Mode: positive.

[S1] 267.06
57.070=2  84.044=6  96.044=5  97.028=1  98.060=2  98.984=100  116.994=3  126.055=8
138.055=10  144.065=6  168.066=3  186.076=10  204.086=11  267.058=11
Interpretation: Low-mass fragments fit 138.055 C7H8NO2+, 126.055 C6H8NO2+, 96.044 C5H6NO+, 84.044 C4H6NO+. No confident formula. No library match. Elutes at 10.6 min.

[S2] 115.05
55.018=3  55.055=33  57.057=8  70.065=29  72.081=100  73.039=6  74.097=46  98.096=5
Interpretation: Low-mass fragments fit 73.039 C2H5N2O+. No confident formula. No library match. Elutes at 10.6 min.

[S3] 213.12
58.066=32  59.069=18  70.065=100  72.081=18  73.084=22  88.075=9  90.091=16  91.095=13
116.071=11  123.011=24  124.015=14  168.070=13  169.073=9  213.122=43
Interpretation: Low-mass fragments fit 116.071 C5H10NO2+, 90.091 C4H12NO+, 88.075 C4H10NO+, 72.081 C4H10N+, 70.065 C4H8N+, 58.066 C3H8N+. No confident formula. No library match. Elutes at 10.5 min.

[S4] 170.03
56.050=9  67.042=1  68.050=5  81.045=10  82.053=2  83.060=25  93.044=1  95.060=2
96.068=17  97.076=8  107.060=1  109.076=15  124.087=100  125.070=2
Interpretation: No confident formula. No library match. Elutes at 10.6 min.

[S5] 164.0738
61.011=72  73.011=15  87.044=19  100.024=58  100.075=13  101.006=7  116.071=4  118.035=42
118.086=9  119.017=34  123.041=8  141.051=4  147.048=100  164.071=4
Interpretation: Low-mass fragments fit 118.086 C5H12NO2+, 100.075 C5H10NO+, 87.044 C4H7O2+. No confident formula. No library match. Elutes at 10.6 min.

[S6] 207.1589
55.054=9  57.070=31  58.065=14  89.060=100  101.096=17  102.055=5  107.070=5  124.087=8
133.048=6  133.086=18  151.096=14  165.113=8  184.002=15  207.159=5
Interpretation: Low-mass fragments fit 165.113 C8H13N4+, 133.086 C6H13O3+, 124.087 C6H10N3+, 107.070 C4H11O3+, 101.096 C6H13O+, 89.060 C4H9O2+, 58.065 C3H8N+, 57.070 C4H9+. No confident formula. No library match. Elutes at 10.6 min.

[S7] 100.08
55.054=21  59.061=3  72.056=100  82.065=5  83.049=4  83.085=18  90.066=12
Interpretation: No confident formula. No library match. Elutes at 10.6 min.

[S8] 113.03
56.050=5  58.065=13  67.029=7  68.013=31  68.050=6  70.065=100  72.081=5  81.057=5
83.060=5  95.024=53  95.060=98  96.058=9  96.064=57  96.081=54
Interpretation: Low-mass fragments fit 68.050 C4H6N+. No confident formula. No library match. Elutes at 10.7 min.

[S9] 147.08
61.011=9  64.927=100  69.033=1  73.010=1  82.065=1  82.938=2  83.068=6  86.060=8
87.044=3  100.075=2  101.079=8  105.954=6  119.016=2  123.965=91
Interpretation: Reads as inorganic or metal-containing ion. Elutes at 10.7 min.

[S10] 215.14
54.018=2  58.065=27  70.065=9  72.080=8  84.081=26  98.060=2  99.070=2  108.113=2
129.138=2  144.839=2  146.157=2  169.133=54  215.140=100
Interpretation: Low-mass fragments fit 169.133 C9H17N2O+, 84.081 C5H10N+, 72.080 C4H10N+, 70.065 C4H8N+, 58.065 C3H8N+. No confident formula. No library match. Elutes at 10.7 min.

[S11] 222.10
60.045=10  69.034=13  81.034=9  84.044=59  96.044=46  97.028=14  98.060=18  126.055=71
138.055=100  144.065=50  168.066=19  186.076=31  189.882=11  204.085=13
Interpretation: Low-mass fragments fit 168.066 C8H10NO3+, 98.060 C5H8NO+, 84.044 C4H6NO+, 69.034 C4H5O+, 60.045 C2H6NO+. No confident formula. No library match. Elutes at 10.5 min.

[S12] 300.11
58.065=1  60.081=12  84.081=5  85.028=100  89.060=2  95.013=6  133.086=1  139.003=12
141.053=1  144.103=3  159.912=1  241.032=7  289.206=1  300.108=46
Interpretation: Low-mass fragments fit 95.013 C5H3O2+, 85.028 C4H5O2+, 84.081 C5H10N+, 60.081 C3H10N+. No confident formula. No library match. Elutes at 10.7 min.

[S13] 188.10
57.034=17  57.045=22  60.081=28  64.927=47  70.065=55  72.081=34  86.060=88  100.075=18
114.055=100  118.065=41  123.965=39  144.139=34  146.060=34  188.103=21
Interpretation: Low-mass fragments fit 60.081 C3H10N+. No confident formula. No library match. Elutes at 10.5 min.

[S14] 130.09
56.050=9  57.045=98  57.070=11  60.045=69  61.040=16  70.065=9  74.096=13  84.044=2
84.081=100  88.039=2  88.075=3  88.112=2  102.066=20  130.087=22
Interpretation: No confident formula. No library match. Elutes at 10.6 min.

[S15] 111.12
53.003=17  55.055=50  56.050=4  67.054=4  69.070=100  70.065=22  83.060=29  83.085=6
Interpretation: No confident formula. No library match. Elutes at 10.6 min.

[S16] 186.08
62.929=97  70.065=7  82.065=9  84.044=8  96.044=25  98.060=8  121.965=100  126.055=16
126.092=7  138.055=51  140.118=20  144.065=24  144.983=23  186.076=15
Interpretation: Low-mass fragments fit 82.065 C5H8N+, 70.065 C4H8N+. No confident formula. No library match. Elutes at 10.6 min.

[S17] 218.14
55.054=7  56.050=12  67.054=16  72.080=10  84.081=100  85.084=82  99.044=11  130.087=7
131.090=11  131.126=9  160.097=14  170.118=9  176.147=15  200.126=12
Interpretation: Low-mass fragments fit 170.118 C9H16NO2+, 160.097 C7H14NO3+, 99.044 C5H7O2+, 84.081 C5H10N+, 72.080 C4H10N+, 67.054 C5H7+, 55.054 C4H7+. No confident formula. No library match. Elutes at 10.6 min.

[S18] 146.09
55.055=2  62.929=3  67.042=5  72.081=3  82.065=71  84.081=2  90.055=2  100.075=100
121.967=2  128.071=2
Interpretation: No confident formula. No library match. Elutes at 10.7 min.

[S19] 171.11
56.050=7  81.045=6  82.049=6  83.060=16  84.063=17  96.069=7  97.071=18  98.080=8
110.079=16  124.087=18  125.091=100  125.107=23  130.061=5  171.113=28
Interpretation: Low-mass fragments fit 124.087 C6H10N3+. No confident formula. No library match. Elutes at 10.7 min.

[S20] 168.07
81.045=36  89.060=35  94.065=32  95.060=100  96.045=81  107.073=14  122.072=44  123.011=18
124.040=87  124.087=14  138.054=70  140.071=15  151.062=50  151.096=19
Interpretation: Low-mass fragments fit 95.060 C5H7N2+, 94.065 C6H8N+, 89.060 C4H9O2+. No confident formula. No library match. Elutes at 10.6 min.

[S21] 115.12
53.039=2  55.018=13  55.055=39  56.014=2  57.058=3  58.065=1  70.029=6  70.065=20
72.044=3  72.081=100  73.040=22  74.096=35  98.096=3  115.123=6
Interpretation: No confident formula. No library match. Elutes at 10.7 min.

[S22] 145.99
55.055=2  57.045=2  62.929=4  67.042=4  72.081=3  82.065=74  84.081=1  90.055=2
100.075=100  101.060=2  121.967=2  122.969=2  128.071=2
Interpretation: No confident formula. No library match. Elutes at 10.7 min.

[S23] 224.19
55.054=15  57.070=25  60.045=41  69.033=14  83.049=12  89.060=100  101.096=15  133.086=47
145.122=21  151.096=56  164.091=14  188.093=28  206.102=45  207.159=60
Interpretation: No confident formula. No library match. Elutes at 10.6 min.

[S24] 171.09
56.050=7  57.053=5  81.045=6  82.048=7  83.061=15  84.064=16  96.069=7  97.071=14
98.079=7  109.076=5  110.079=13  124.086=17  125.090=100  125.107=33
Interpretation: Low-mass fragments fit 83.061 C4H7N2+, 81.045 C4H5N2+, 56.050 C3H6N+. No confident formula. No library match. Elutes at 10.5 min.

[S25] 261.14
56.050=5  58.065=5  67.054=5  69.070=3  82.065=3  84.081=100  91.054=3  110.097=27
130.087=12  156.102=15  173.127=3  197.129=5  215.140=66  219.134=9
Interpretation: Low-mass fragments fit 84.081 C5H10N+, 67.054 C5H7+, 58.065 C3H8N+. No confident formula. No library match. Elutes at 10.6 min.

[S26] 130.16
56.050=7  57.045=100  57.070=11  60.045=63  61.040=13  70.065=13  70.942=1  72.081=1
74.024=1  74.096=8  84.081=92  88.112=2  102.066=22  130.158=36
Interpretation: Low-mass fragments fit 74.096 C4H12N+, 57.070 C4H9+. No confident formula. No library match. Elutes at 10.6 min.

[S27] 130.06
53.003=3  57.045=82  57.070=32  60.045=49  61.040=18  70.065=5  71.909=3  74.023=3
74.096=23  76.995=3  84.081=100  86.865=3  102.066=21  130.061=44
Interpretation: Low-mass fragments fit 102.066 C3H8N3O+, 60.045 C2H6NO+. No confident formula. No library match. Elutes at 10.6 min.

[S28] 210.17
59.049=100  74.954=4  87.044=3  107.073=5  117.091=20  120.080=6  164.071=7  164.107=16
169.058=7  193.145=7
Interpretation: No confident formula. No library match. Elutes at 10.6 min.

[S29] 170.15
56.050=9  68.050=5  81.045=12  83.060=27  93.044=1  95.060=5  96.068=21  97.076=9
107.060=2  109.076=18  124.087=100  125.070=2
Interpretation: No confident formula. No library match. Elutes at 10.7 min.

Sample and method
Sample origin: Homo sapiens
Mass spectrometer: Q Exactive
Smoking: NonSmoker
Material: urine
Method: pHILIC, Q Exactive, positive mode MS/MS
Extract: chloroform/methanol/water (1:3:1)
Clinical group: resistant hypertension patients
Data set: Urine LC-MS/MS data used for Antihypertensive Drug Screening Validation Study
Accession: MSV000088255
